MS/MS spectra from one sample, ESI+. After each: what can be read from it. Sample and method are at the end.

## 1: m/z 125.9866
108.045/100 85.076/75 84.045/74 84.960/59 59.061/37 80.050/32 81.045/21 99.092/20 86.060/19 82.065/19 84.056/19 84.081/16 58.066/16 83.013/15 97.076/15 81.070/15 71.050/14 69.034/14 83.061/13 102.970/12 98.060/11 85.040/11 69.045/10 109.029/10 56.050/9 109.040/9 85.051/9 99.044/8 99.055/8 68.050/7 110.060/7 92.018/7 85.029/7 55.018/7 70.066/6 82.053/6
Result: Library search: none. No confident formula. Eluted at 4.4 min.

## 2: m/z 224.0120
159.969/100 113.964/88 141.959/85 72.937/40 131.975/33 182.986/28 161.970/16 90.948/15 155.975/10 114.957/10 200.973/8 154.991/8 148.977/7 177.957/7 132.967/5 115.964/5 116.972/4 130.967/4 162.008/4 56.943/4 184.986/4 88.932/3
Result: Reads as inorganic or metal-containing ion. (p = 0.80). Eluted at 4.5 min.

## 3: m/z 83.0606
83.061/100 [C4H7N2+ (precursor)] 56.050/26 [C3H6N+ (loss of HCN)] 59.050/8 74.097/5 73.065/4 74.060/3
Result: Tentatively Fomepizole, Cc1cn[nH]c1 (C4H6N2, [M+H]+). Class: Azoles. (p = 0.62). Eluted at 4.4 min.
Candidates for C4H6N2 [M+H]+, with the chance of each: Fomepizole, Cc1cn[nH]c1, p=0.62 | not listed, p=0.38

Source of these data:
Organism: Mus musculus
Mass spectrometer: Q Exactive
Preparation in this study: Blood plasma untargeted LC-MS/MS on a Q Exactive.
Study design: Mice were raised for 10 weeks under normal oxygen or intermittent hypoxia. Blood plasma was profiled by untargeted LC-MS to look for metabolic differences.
Time: 10 weeks
Material: blood plasma
Dataset: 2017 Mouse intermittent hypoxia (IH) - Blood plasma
